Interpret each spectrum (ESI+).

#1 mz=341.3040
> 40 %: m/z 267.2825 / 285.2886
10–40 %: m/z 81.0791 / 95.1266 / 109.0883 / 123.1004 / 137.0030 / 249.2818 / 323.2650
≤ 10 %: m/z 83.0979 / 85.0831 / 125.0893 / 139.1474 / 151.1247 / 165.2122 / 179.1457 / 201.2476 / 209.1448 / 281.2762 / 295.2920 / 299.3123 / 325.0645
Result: Tentative composition C21H41O3+. A better scan would help confirm this. Much of the strong signal is not assigned to this ion. Observed at 3782 s.

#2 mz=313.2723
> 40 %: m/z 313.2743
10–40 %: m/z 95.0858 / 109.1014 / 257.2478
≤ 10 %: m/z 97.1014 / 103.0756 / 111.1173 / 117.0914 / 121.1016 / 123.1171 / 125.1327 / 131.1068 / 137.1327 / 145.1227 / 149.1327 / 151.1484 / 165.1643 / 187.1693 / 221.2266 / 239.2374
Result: Tentatively the lipid MG 16:0 (C19H38O4, [M+H-H2O]+). A better scan would help confirm this. Observed at 3782 s.
Fragment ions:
m/z 313.2743 C19H37O3+ precursor
m/z 257.2478 C16H33O2+ (C3H4O lost)
m/z 239.2374 C16H31O+ (C3H6O2 lost)
m/z 221.2266 C16H29+ (C3H8O3 lost)
m/z 187.1693 C11H23O2+
m/z 151.1484 C11H19+
m/z 145.1227 C8H17O2+
m/z 137.1327 C10H17+
m/z 125.1327 C9H17+
m/z 123.1171 C9H15+
m/z 121.1016 C9H13+
m/z 117.0914 C6H13O2+
m/z 111.1173 C8H15+
m/z 109.1014 C8H13+
m/z 103.0756 C5H11O2+
m/z 97.1014 C7H13+
m/z 95.0858 C7H11+

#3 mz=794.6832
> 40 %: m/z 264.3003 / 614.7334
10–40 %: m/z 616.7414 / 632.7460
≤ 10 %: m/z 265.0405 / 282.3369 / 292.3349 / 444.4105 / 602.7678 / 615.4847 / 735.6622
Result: Tentative composition C48H92NO7+. A better scan would help confirm this. Much of the strong signal is not assigned to this ion. Observed at 3786 s.

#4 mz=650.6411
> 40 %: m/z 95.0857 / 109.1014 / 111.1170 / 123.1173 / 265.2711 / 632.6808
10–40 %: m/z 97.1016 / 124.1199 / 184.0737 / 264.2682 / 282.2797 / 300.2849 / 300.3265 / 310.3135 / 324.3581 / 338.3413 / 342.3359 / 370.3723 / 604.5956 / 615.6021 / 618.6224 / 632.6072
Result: The ion is C42H84NO3+. A better scan would help confirm this. Observed at 3811 s.
Fragment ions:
m/z 618.6224 C41H80NO2+ (CH4O lost)
m/z 342.3359 C21H44NO2+
m/z 338.3413 C22H44NO+
m/z 310.3135 C20H40NO+
m/z 300.3265 C19H42NO+
m/z 282.2797 C18H36NO+
m/z 264.2682 C18H34N+
m/z 123.1173 C9H15+
m/z 111.1170 C8H15+
m/z 109.1014 C8H13+
m/z 97.1016 C7H13+
m/z 95.0857 C7H11+

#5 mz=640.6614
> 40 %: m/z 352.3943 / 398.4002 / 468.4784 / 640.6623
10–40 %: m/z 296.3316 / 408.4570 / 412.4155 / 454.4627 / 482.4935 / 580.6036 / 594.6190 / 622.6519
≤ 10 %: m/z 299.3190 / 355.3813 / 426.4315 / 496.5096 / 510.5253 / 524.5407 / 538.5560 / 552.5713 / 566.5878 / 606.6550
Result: Tentative composition C41H86NO3+. Observed at 3819 s.
Fragment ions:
m/z 640.6623 C41H86NO3+ precursor
m/z 622.6519 C41H84NO2+ (H2O lost)
m/z 594.6190 C39H80NO2+ (C2H6O lost)
m/z 580.6036 C38H78NO2+ (C3H8O lost)
m/z 566.5878 C37H76NO2+ (C4H10O lost)
m/z 552.5713 C36H74NO2+ (C5H12O lost)
m/z 538.5560 C35H72NO2+
m/z 524.5407 C34H70NO2+
m/z 510.5253 C33H68NO2+
m/z 496.5096 C32H66NO2+
m/z 482.4935 C31H64NO2+
m/z 468.4784 C30H62NO2+
m/z 454.4627 C29H60NO2+
m/z 426.4315 C27H56NO2+
m/z 412.4155 C26H54NO2+
m/z 408.4570 C28H58N+
m/z 398.4002 C25H52NO2+
m/z 352.3943 C24H50N+
m/z 296.3316 C20H42N+

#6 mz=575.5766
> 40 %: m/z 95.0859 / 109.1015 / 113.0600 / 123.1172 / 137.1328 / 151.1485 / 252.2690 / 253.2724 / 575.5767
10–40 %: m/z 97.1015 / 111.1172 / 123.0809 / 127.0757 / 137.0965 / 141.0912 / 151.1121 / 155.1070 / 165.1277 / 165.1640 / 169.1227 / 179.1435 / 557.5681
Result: Tentative composition C39H75O2+. Observed at 3821 s.
Fragment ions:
m/z 575.5767 C39H75O2+ precursor
m/z 557.5681 C39H73O+ (H2O lost)
m/z 179.1435 C12H19O+
m/z 169.1227 C10H17O2+
m/z 165.1640 C12H21+
m/z 165.1277 C11H17O+
m/z 155.1070 C9H15O2+
m/z 151.1485 C11H19+
m/z 151.1121 C10H15O+
m/z 141.0912 C8H13O2+
m/z 137.1328 C10H17+
m/z 137.0965 C9H13O+
m/z 127.0757 C7H11O2+
m/z 123.1172 C9H15+
m/z 123.0809 C8H11O+
m/z 113.0600 C6H9O2+
m/z 111.1172 C8H15+
m/z 109.1015 C8H13+
m/z 97.1015 C7H13+
m/z 95.0859 C7H11+

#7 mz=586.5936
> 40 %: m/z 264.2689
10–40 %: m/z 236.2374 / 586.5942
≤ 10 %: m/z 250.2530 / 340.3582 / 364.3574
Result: Likely formula C40H79NO3 ([M+H-2H2O]+, ion C40H76NO+). Likely class: Sphingolipids. Observed at 3822 s.
Fragment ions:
m/z 586.5942 C40H76NO+ precursor
m/z 264.2689 C18H34N+
m/z 236.2374 C16H30N+

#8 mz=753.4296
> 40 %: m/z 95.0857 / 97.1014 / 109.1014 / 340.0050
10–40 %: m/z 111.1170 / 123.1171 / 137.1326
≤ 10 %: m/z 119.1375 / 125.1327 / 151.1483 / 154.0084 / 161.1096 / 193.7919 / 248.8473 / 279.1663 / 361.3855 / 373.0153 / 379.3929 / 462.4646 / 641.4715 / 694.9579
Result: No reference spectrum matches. No formula scored well. Low-mass fragments fit 137.1326 C10H17+, 125.1327 C9H17+, 123.1171 C9H15+, 111.1170 C8H15+, 109.1014 C8H13+, 97.1014 C7H13+, 95.0857 C7H11+. Observed at 3827 s.

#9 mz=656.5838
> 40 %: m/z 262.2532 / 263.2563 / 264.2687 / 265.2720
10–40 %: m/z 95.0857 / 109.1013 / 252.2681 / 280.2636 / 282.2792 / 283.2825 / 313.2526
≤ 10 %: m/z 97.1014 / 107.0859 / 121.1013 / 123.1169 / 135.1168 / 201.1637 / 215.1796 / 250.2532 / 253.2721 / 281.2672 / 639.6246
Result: The ion is C39H78NO6+. Likely class: Glycerolipids. A better scan would help confirm this. Observed at 3835 s.
Fragment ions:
m/z 313.2526 C22H33O+
m/z 282.2792 C18H36NO+
m/z 280.2636 C18H34NO+
m/z 264.2687 C18H34N+
m/z 262.2532 C18H32N+
m/z 252.2681 C17H34N+
m/z 250.2532 C17H32N+
m/z 215.1796 C16H23+
m/z 201.1637 C15H21+
m/z 135.1168 C10H15+
m/z 123.1169 C9H15+
m/z 121.1013 C9H13+
m/z 109.1013 C8H13+
m/z 107.0859 C8H11+
m/z 97.1014 C7H13+
m/z 95.0857 C7H11+

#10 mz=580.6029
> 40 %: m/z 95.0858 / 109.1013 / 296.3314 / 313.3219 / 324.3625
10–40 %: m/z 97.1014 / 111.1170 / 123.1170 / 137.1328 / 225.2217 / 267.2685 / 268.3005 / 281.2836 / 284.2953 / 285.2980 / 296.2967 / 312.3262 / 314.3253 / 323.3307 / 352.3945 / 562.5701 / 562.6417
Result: Likely formula C38H77NO2 ([M+H]+, ion C38H78NO2+). A better scan would help confirm this. Observed at 3840 s.
Fragment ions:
m/z 352.3945 C24H50N+
m/z 324.3625 C22H46N+
m/z 323.3307 C22H43O+
m/z 312.3262 C20H42NO+
m/z 296.3314 C20H42N+
m/z 296.2967 C19H38NO+
m/z 284.2953 C18H38NO+
m/z 281.2836 C19H37O+
m/z 268.3005 C18H38N+
m/z 267.2685 C18H35O+
m/z 225.2217 C15H29O+
m/z 137.1328 C10H17+
m/z 123.1170 C9H15+
m/z 111.1170 C8H15+
m/z 109.1013 C8H13+
m/z 97.1014 C7H13+
m/z 95.0858 C7H11+

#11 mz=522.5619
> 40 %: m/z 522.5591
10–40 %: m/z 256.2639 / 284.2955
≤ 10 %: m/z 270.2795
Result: [M+H]+ of C35H71NO; a weak lead is N-heptadecyloctadecanamide, CCCCCCCCCCCCCCCCCNC(=O)CCCCCCCCCCCCCCCCC or something close to it. Observed at 3840 s.
Fragment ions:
m/z 522.5591 C35H72NO+ precursor
m/z 284.2955 C18H38NO+
m/z 270.2795 C17H36NO+
m/z 256.2639 C16H34NO+
Chance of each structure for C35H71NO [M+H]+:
N-heptadecyloctadecanamide, CCCCCCCCCCCCCCCCCNC(=O)CCCCCCCCCCCCCCCCC (0.23)
CCCCCCCCCCCCCCCCCCCNC(=O)CCCCCCCCCCCCCCC (in silico) (0.13)
N-octadecylheptadecanamide, CCCCCCCCCCCCCCCCCCNC(=O)CCCCCCCCCCCCCCCC (0.03)
something else (0.61)

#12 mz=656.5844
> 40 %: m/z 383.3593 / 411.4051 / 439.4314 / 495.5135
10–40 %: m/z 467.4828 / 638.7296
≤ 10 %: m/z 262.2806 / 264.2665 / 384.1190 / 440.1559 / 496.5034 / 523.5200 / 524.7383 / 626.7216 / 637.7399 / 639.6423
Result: The ion is C39H78NO6+. A better scan would help confirm this. Observed at 3849 s.

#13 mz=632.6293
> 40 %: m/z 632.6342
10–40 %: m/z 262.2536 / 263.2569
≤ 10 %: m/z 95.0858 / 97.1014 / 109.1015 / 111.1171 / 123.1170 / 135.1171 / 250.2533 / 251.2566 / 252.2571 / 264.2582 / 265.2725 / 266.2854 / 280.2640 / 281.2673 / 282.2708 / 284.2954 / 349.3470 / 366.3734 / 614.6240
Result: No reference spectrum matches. No formula scored well. Low-mass fragments fit 109.1015 C8H13+, 97.1014 C7H13+, 95.0858 C7H11+. Observed at 3854 s.

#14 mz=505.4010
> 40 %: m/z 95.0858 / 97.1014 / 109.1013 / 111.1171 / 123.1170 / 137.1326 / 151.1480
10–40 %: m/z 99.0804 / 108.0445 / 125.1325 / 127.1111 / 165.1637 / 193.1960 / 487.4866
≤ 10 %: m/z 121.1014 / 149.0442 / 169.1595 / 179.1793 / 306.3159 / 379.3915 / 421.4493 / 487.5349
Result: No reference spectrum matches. Formula candidates: C30H53N2O4+ (score 0.28, explains 94%). Low-mass fragments fit 137.1326 C10H17+, 125.1325 C9H17+, 123.1170 C9H15+, 121.1014 C9H13+, 111.1171 C8H15+, 109.1013 C8H13+, 97.1014 C7H13+, 95.0858 C7H11+. Observed at 3855 s.

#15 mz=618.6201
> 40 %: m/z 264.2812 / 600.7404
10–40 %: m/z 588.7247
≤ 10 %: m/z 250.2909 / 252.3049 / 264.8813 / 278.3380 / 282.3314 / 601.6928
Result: Reads as inorganic or metal-containing ion. Observed at 3863 s.

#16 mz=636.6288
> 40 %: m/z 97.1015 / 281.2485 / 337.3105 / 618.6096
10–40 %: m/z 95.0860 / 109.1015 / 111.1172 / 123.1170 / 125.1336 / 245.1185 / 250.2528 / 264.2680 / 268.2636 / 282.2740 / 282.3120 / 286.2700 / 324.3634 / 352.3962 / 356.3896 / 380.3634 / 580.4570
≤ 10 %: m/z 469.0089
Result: Likely the lipid Cer 41:1;O2 (C41H81NO3, [M+H]+). Observed at 3866 s.
Fragment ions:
m/z 356.3896 C23H50NO+
m/z 352.3962 C24H50N+
m/z 337.3105 C22H41O2+
m/z 324.3634 C22H46N+
m/z 281.2485 C18H33O2+
m/z 268.2636 C17H34NO+
m/z 264.2680 C18H34N+
m/z 250.2528 C17H32N+
m/z 125.1336 C9H17+
m/z 123.1170 C9H15+
m/z 111.1172 C8H15+
m/z 109.1015 C8H13+
m/z 97.1015 C7H13+
m/z 95.0860 C7H11+

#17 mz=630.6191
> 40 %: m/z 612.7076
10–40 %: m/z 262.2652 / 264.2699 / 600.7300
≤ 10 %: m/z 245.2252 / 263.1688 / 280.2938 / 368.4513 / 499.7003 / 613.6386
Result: The ion is C42H80NO2+. A better scan would help confirm this. Much of the strong signal is not assigned to this ion. Observed at 3868 s.

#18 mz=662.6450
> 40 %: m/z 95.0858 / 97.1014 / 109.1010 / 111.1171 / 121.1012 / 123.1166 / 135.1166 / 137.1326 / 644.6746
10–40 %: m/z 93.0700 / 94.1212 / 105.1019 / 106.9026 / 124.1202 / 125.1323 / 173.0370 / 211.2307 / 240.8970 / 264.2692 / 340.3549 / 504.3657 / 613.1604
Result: Likely the lipid Cer 43:2;O2 (C43H83NO3, [M+H]+). Observed at 3876 s.
Fragment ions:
m/z 340.3549 C22H46NO+
m/z 264.2692 C18H34N+
m/z 137.1326 C10H17+
m/z 135.1166 C10H15+
m/z 125.1323 C9H17+
m/z 123.1166 C9H15+
m/z 121.1012 C9H13+
m/z 111.1171 C8H15+
m/z 109.1010 C8H13+
m/z 97.1014 C7H13+
m/z 95.0858 C7H11+
m/z 93.0700 C7H9+

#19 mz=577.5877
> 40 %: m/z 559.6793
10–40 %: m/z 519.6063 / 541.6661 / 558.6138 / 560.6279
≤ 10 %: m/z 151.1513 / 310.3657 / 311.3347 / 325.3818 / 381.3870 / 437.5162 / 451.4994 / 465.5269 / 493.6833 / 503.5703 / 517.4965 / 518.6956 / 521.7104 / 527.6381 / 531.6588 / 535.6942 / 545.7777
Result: Tentative composition C39H77O2+. A better scan would help confirm this. Observed at 3887 s.

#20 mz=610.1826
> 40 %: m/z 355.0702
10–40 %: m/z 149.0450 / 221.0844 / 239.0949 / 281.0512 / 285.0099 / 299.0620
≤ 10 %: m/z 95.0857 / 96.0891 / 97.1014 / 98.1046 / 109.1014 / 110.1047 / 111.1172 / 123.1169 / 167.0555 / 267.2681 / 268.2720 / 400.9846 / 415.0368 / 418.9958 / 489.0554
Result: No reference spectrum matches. No formula scored well. Low-mass fragments fit 109.1014 C8H13+, 97.1014 C7H13+, 95.0857 C7H11+. Observed at 3887 s.

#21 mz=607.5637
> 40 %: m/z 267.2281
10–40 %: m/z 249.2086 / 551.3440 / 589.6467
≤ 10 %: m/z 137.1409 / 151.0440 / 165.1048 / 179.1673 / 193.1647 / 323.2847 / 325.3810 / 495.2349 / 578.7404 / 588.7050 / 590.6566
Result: The ion is C39H75O4+. A better scan would help confirm this. Observed at 3890 s.

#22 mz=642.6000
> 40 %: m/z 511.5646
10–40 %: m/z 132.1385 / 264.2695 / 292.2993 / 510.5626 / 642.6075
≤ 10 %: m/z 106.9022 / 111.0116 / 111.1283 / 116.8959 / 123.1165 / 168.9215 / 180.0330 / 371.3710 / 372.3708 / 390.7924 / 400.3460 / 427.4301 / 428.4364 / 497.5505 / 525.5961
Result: Tentative composition C39H80NO5+. Observed at 3890 s.

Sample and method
Sample origin: Homo sapiens
Instrument: LTQ Orbitrap Velos
Preparation in this study: MPLEx chloroform/methanol extraction of cells, lipid (organic) phase dried; LC-MS/MS lipidomics in positive mode on a C18 HSS T3 column, LTQ Orbitrap Velos.
Time: 24 h
Treatment: mock infection (control)
Method: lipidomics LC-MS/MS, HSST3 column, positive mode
Material: primary lung fibroblasts
Data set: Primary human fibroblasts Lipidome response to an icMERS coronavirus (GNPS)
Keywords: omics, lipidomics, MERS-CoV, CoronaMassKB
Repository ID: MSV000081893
